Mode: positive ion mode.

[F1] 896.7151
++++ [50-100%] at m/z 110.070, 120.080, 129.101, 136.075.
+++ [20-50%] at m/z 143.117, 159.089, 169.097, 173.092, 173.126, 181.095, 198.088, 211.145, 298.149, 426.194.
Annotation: Low-mass fragments fit 120.080 C8H10N+. Formula: undetermined. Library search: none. Observed at 435 s.

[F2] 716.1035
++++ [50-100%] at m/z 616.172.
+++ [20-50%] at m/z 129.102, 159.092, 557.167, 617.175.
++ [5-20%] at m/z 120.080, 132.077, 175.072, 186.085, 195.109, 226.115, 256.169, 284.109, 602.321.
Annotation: Low-mass fragments fit 120.080 C8H10N+. Formula: undetermined. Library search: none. Observed at 441 s.

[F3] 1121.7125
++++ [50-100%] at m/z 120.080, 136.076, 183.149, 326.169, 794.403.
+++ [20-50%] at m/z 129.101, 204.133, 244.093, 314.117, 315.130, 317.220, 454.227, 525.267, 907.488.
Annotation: Low-mass fragments fit 136.076 C8H10NO+, 120.080 C8H10N+. Formula: undetermined. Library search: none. Observed at 444 s.

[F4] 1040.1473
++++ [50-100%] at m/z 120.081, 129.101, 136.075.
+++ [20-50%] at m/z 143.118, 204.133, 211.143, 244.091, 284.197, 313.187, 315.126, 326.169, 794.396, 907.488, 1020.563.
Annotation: Low-mass fragments fit 143.118 C7H15N2O+, 120.081 C8H10N+. Formula: undetermined. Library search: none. Observed at 445 s.

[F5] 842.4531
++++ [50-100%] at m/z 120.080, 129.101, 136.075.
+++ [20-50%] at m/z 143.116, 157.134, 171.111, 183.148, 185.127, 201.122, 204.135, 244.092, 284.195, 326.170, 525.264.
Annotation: Low-mass fragments fit 157.134 C8H17N2O+, 120.080 C8H10N+. Formula: undetermined. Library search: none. Observed at 445 s.

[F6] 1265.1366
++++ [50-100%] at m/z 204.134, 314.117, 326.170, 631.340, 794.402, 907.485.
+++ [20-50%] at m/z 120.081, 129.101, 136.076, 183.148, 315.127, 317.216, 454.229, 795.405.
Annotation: Low-mass fragments fit 136.076 C8H10NO+, 120.081 C8H10N+. Formula: undetermined. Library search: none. Observed at 454 s.

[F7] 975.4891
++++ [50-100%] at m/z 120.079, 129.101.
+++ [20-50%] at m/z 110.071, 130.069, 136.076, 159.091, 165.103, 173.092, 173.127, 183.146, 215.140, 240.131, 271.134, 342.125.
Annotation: Low-mass fragments fit 159.091 C10H11N2+, 136.076 C8H10NO+. Formula: undetermined. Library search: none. Observed at 456 s.

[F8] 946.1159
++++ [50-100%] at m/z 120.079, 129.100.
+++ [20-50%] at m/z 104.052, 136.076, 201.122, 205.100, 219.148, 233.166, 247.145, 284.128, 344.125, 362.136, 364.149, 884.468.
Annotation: Low-mass fragments fit 136.076 C8H10NO+. Formula: undetermined. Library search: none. Observed at 468 s.

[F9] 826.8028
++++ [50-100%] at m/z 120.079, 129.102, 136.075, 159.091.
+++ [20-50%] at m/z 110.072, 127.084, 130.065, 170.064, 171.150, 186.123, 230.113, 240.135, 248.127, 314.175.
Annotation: Low-mass fragments fit 130.065 C9H8N+. Formula: undetermined. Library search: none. Observed at 480 s.

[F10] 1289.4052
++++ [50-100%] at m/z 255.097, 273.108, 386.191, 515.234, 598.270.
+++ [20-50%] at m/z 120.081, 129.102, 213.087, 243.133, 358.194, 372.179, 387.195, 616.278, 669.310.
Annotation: Low-mass fragments fit 120.081 C8H10N+. Formula: undetermined. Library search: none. Observed at 480 s.

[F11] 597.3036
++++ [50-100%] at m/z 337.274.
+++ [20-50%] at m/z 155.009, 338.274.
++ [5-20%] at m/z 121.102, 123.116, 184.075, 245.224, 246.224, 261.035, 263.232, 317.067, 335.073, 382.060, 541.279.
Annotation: A weak lead: LPI 18:2, C27H49O12P, [M+H]+. Observed at 499 s.
Peak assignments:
  121.102 C9H13+
  123.116 C9H15+
  155.009 C3H8O5P+
  245.224 C18H29+
  261.035 C6H14O9P+
  335.073 C9H20O11P+
  337.274 C21H37O3+
  541.279 C24H46O11P+ (loss of C3H4O)

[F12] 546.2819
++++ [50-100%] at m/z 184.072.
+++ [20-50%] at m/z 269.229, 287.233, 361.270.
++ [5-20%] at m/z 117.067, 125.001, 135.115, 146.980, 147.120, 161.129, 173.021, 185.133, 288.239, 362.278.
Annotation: Best ion formula, uncertain: C26H45NO9P+. Observed at 508 s.
Peak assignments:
  135.115 C10H15+
  146.980 C3HNO6+•
  173.021 C3H10O6P+
  184.072 C5H15NO4P+
  361.270 C23H37O3+
  362.278 C19H41NO3P+

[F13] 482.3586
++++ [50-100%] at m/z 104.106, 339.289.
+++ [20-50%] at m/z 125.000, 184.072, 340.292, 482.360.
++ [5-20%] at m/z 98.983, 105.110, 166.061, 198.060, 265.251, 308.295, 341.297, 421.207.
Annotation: Probably LPC O-16:0, C24H52NO6P, as [M+H]+. Observed at 532 s.
Peak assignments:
  98.983 H4O4P+
  104.106 C5H14NO+
  125.000 C2H6O4P+
  166.061 C5H13NO3P+
  184.072 C5H15NO4P+
  265.251 C18H33O+
  339.289 C21H39O3+
  482.360 C24H53NO6P+ precursor

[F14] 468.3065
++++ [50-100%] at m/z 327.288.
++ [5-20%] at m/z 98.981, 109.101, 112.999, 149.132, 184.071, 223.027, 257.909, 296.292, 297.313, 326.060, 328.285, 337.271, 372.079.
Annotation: Best ion formula, uncertain: C22H47NO7P+. Class: Glycerophospholipids. Observed at 542 s.
Peak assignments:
  109.101 C8H13+
  112.999 CH6O4P+
  149.132 C11H17+
  184.071 C5H15NO4P+
  296.292 C19H38NO+
  297.313 C20H41O+
  327.288 C20H39O3+
  328.285 C19H38NO3+
  337.271 C21H37O3+

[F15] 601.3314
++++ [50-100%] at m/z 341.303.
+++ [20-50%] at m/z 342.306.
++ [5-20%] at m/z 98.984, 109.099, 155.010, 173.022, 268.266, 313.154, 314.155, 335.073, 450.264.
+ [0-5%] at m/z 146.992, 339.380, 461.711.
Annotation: Probably LPI 18:0, C27H53O12P, as [M+H]+. Observed at 559 s.
Peak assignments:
  98.984 H4O4P+
  146.992 C4H3O6+
  155.010 C3H8O5P+
  313.154 C16H26O4P+
  335.073 C9H20O11P+
  341.303 C21H41O3+

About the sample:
Organism or sample type: Homo sapiens
MS platform: maXis
Material: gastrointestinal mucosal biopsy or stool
Method: aqueous extract, maXis
Title: Human dataset
Tags: Human, Gastrointestinal tract
